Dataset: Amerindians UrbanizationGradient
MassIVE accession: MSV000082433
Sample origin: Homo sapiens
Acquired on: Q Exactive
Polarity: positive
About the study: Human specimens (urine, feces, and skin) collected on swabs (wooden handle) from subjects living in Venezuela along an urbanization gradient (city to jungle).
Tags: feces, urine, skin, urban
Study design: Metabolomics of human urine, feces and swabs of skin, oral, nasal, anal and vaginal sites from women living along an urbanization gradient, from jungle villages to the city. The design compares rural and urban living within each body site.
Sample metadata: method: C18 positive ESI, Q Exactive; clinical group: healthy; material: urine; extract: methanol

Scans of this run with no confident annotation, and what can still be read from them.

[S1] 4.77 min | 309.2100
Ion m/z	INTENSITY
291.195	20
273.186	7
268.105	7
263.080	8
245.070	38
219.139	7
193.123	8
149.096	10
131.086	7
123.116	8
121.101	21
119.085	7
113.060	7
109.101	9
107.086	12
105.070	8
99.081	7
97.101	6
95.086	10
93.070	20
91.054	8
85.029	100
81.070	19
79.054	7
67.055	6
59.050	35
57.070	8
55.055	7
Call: By mass alone: 131.086 C10H11+, 123.116 C9H15+, 121.101 C9H13+, 119.085 C9H11+, 109.101 C8H13+, 107.086 C8H11+, 105.070 C8H9+, 99.081 C6H11O+, 97.101 C7H13+, 95.086 C7H11+, 93.070 C7H9+, 91.054 C7H7+, 85.029 C4H5O2+, 81.070 C6H9+, 79.054 C6H7+, 67.055 C5H7+, 59.050 C3H7O+, 57.070 C4H9+, 55.055 C4H7+. Formula: undetermined. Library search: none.

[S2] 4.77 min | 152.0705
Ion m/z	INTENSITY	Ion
152.071	100	C8H10NO2+ precursor
135.080	5
134.060	15	C8H8NO+ (H2O lost)
125.071	6
123.081	12
111.969	5
111.044	5	C6H7O2+ (C2H3N lost)
111.020	4
110.060	98	C6H8NO+ (C2H2O lost)
109.065	8	C7H9O+ (HNCO lost)
107.086	10
107.049	11	C7H7O+ (CH3NO lost)
105.070	6
105.034	5	C7H5O+ (CH5NO lost)
97.029	8	C5H5O2+ (C3H5N lost)
97.010	16
95.086	8
95.049	5	C6H7O+ (C2H3NO lost)
95.013	15	C5H3O2+ (C3H7N lost)
93.070	17	C7H9+ (CHNO2 lost)
91.054	5	C7H7+ (CH3NO2 lost)
88.023	17
88.004	18
87.004	10
81.070	5	C6H9+ (C2HNO2 lost)
79.055	7	C6H7+ (C2H3NO2 lost)
79.018	4	C5H3O+ (C3H7NO lost)
67.055	6	C5H7+ (C3H3NO2 lost)
Call: Ion C8H10NO2+, likely [M+H]+ of C8H9NO2; structure open. Confidence 0.90.
Chance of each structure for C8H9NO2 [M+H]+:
Acetaminophen, CC(=O)Nc1ccc(O)cc1: 0.36
something else: 0.64

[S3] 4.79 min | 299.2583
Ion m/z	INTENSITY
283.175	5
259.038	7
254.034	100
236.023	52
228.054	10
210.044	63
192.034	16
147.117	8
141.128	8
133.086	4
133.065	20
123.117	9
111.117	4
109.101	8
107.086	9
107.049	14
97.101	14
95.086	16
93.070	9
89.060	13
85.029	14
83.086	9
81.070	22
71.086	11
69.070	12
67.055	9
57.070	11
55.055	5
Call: Ion C18H35O3+, likely [M+H]+ of C18H34O3; structure open. Some main peaks are unassigned, so the spectrum may be mixed.

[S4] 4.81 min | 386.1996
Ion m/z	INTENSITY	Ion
350.426	3
205.159	5	C14H21O+
187.149	3
164.038	10	C5H10NO3S+
163.148	4	C12H19+
159.117	2
146.027	8	C5H8NO2S+
130.050	100	C5H8NO3+
123.117	13	C9H15+
122.027	21	C3H8NO2S+
121.101	12	C9H13+
118.032	9	C4H8NOS+
117.070	3
109.101	3
109.065	4
107.086	14	C8H11+
105.070	9	C8H9+
95.086	5	C7H11+
95.049	3
93.070	5	C7H9+
88.039	9	C3H6NO2+
84.045	23	C4H6NO+
81.070	20	C6H9+
79.055	11	C6H7+
76.022	5	C2H6NS+
69.070	3
67.055	11	C5H7+
56.050	4
Call: Ion C19H32NO5S+, likely [M+H]+ of C19H31NO5S; structure open. Confidence 0.80.

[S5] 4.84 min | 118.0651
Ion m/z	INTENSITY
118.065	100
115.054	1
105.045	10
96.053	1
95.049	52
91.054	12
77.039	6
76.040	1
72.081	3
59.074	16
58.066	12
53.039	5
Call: The ion is C8H8N+.

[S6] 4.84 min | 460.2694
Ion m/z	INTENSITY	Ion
416.215	1
415.212	3
281.138	2
147.065	2
136.084	4
135.081	25	C9H11O+
133.065	2
129.055	3
120.089	15
119.086	100	C9H11+
111.044	2
107.086	5	C8H11+
85.029	1
83.049	1
81.034	1
69.034	4	C4H5O+
Call: Ion formula probably C26H38NO6+. A better scan would help confirm this. Confidence 0.71.

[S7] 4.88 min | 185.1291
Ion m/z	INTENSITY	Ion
185.129	21	C9H17N2O2+ precursor
167.119	1
162.008	2
149.096	2
143.997	1
143.118	14	C7H15N2O+ (C2H2O lost)
139.112	1
127.095	2
126.091	100	C7H12NO+ (C2H5NO lost)
125.107	25	C7H13N2+ (C2H4O2 lost)
121.101	2
117.980	3
116.972	1
111.080	1
109.065	4
109.029	2
107.086	2
102.970	2
100.076	6	C5H10NO+ (C4H7NO lost)
98.060	7	C5H8NO+ (C4H9NO lost)
93.070	1
84.960	9
83.086	5	C6H11+
81.070	1
79.055	1
69.070	1
Call: Ion C9H17N2O2+, likely [M+H]+ of C9H16N2O2; structure open. Confidence 0.87.
Chance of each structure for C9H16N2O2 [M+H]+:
N-[3-(2-oxopyrrolidin-1-yl)propyl]acetamide, CC(=O)NCCCN1CCCC1=O: 0.43
something else: 0.57

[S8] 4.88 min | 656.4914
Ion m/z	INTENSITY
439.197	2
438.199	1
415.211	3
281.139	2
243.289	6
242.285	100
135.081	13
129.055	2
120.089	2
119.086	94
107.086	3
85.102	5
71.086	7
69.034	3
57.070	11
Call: By mass alone: 119.086 C9H11+, 85.102 C6H13+, 71.086 C5H11+, 57.070 C4H9+. Tentative formulas, best first: C37H70NO6S+ (score 0.32, explains 82%); C40H66NO6+ (score 0.20, explains 86%). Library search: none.

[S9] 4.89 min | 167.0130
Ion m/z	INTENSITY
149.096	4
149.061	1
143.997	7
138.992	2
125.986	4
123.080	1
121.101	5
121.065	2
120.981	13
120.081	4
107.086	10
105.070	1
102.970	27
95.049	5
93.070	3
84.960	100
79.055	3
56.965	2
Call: Likely inorganic or metal-containing ion. Confidence 0.80.

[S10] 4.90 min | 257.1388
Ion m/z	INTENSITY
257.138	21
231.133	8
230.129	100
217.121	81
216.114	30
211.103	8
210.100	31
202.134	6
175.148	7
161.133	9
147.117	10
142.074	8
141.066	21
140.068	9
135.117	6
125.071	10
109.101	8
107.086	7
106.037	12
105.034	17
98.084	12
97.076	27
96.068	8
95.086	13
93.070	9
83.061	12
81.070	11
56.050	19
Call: Ion formula probably C13H21O5+. This spectrum alone may not be enough to confirm it. Some main peaks are unassigned, so the spectrum may be mixed.

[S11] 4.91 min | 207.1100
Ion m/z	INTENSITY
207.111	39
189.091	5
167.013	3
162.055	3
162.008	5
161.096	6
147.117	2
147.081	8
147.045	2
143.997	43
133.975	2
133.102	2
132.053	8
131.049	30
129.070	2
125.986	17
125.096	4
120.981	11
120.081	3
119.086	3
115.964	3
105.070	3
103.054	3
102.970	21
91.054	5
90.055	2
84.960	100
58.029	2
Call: Ion formula probably C9H16N2NaO2+. This ion alone may not settle the call. Some main peaks are unassigned, so the spectrum may be mixed.

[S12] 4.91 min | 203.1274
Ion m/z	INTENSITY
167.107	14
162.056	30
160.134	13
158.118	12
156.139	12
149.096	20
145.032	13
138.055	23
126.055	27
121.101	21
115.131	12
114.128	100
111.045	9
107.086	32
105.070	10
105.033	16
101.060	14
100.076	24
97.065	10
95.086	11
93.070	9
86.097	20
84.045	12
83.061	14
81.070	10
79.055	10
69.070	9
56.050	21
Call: Neutral losses: 2 H2O to 167.107, 3 H2O to 149.096. By mass alone: 95.086 C7H11+, 86.097 C5H12N+, 83.061 C4H7N2+, 81.070 C6H9+, 69.070 C5H9+, 56.050 C3H6N+. Possible markers: 86.097 (leucine or isoleucine immonium). Formula: undetermined. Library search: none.

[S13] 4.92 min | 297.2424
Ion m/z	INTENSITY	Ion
279.233	56	C18H31O2+ (H2O lost)
256.263	21
250.939	63
232.928	100
217.048	11
215.049	34
214.918	20
209.096	23
204.934	24
135.117	21	C10H15+
133.101	12	C10H13+
131.085	12	C10H11+
123.117	12	C9H15+
121.101	27	C9H13+
119.086	12	C9H11+
109.101	27	C8H13+
107.086	21	C8H11+
105.034	26	C7H5O+
97.065	12	C6H9O+
95.086	50	C7H11+
93.070	21	C7H9+
91.054	25	C7H7+
83.086	22	C6H11+
81.070	47	C6H9+
71.086	23	C5H11+
69.070	27	C5H9+
67.055	29	C5H7+
57.070	27	C4H9+
Call: The ion is C18H33O3+. Confidence 0.97.

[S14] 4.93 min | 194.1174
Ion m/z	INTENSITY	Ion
194.118	100	C11H16NO2+ precursor
177.055	37
175.112	5
167.071	34
153.055	13
149.060	15	C9H9O2+ (C2H7N lost)
145.028	17
138.066	5
135.117	8	C10H15+ (CHNO2 lost)
135.081	6	C9H11O+ (C2H5NO lost)
135.044	50	C8H7O2+ (C3H9N lost)
133.101	13	C10H13+ (CH3NO2 lost)
133.065	6	C9H9O+ (C2H7NO lost)
125.060	6	C7H9O2+ (C4H7N lost)
121.065	5	C8H9O+ (C3H7NO lost)
120.045	6	C7H6NO+ (C4H10O lost)
119.049	24	C8H7O+ (C3H9NO lost)
111.968	5
107.049	7	C7H7O+ (C4H9NO lost)
105.070	5	C8H9+ (C3H7NO2 lost)
105.034	33	C7H5O+ (C4H11NO lost)
95.049	22	C6H7O+ (C5H9NO lost)
93.070	8	C7H9+
91.054	17	C7H7+
81.070	5	C6H9+
76.040	9	C2H6NO2+
70.066	5	C4H8N+
58.066	16	C3H8N+
Call: Ion formula probably C11H16NO2+. Confidence 0.57.

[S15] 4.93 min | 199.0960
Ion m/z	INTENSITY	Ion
199.095	17	C10H15O4+ precursor
181.086	38	C10H13O3+ (H2O lost)
163.076	43	C10H11O2+ (2 H2O lost)
156.048	31
155.071	19	C8H11O3+ (C2H4O lost)
153.091	57	C9H13O2+ (CH2O2 lost)
146.961	14
140.047	20	C7H8O3+•
139.076	16	C8H11O2+ (C2H4O2 lost)
135.081	76	C9H11O+ (CH2O2 + H2O lost)
128.951	17
125.096	18	C8H13O+ (C2H2O3 lost)
121.065	14	C8H9O+ (C2H6O3 lost)
117.070	20	C9H9+ (CH6O4 lost)
108.044	25
107.086	23	C8H11+ (C2H4O4 lost)
100.076	26
97.101	24	C7H13+
95.086	17	C7H11+
93.070	58	C7H9+
91.054	21	C7H7+
83.086	17	C6H11+
81.070	13	C6H9+
79.054	19	C6H7+
76.040	19
74.097	100
69.070	20	C5H9+
55.055	17	C4H7+
Call: Ion C10H15O4+, likely [M+H]+ of C10H14O4; structure open. Confidence 0.88.

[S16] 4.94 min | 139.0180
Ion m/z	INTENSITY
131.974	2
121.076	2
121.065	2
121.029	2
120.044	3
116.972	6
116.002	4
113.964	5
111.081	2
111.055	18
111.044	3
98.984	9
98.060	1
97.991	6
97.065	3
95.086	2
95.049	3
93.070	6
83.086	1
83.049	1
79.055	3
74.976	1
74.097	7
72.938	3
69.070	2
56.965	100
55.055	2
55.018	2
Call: Likely calcium adduct ion: CaC4H7N2O+. Confidence 0.79.

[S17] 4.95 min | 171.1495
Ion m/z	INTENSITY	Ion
171.149	100	C9H19N2O+ precursor
168.018	13
150.008	27
130.050	41
126.091	14	C7H12NO+ (C2H7N lost)
125.096	14	C8H13O+ (CH6N2 lost)
125.043	9
124.040	16
111.044	9
107.086	14	C8H11+ (CH8N2O lost)
105.034	65
100.076	26	C5H10NO+ (C4H9N lost)
97.101	33	C7H13+ (C2H6N2O lost)
97.065	42	C6H9O+ (C3H10N2 lost)
96.016	14
95.049	9
95.013	37
93.070	12	C7H9+ (C2H10N2O lost)
89.071	72	C3H9N2O+ (C6H10 lost)
88.953	28
84.045	39	C4H6NO+ (C5H13N lost)
83.086	43	C6H11+ (C3H8N2O lost)
81.070	11	C6H9+ (C3H10N2O lost)
79.054	12	C6H7+ (C3H12N2O lost)
72.045	44	C3H6NO+ (C6H13N lost)
69.070	24	C5H9+
55.055	45	C4H7+
55.018	19	C3H3O+
Call: Ion formula probably C9H19N2O+. Confidence 0.55.

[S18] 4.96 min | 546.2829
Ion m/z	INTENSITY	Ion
362.276	8
361.274	100	C23H37O3+
269.227	9	C20H29+
203.179	19	C15H23+
171.117	8	C13H15+
161.133	8	C12H17+
157.102	9	C12H13+
147.117	10	C11H15+
145.102	8	C11H13+
133.101	17	C10H13+
131.086	12	C10H11+
129.055	17	C6H9O3+
121.101	17	C9H13+
119.086	30	C9H11+
117.070	12	C9H9+
109.101	11	C8H13+
107.086	16	C8H11+
105.070	19	C8H9+
95.086	27	C7H11+
93.070	29	C7H9+
91.054	28	C7H7+
88.039	13	C3H6NO2+
81.070	32	C6H9+
79.055	23	C6H7+
69.070	15	C5H9+
67.055	28	C5H7+
57.034	9	C3H5O+
55.055	8	C4H7+
Call: A weak lead: LPS 20:4, C26H44NO9P, [M+H]+. Confidence 0.54.

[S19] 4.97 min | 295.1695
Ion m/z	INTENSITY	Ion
263.142	6
245.132	9	C19H17+ (CH6O2 lost)
235.113	6	C17H15O+ (C3H8O lost)
231.117	4
219.117	26	C17H15+ (C3H8O2 lost)
217.102	5	C17H13+ (C3H10O2 lost)
216.093	4
215.050	5
209.096	4	C15H13O+ (C5H10O lost)
167.086	7	C13H11+
157.102	3
153.070	3
147.080	6	C10H11O+
145.065	8	C10H9O+
143.086	4
141.070	7	C11H9+
133.065	14	C9H9O+
131.086	21	C10H11+
129.070	40	C10H9+
119.086	12	C9H11+
117.070	19	C9H9+
109.101	3
107.085	3
105.070	6	C8H9+
105.034	21	C7H5O+
95.086	4	C7H11+
93.070	4
91.054	100	C7H7+
Call: Ion formula probably C20H23O2+. Confidence 0.74.
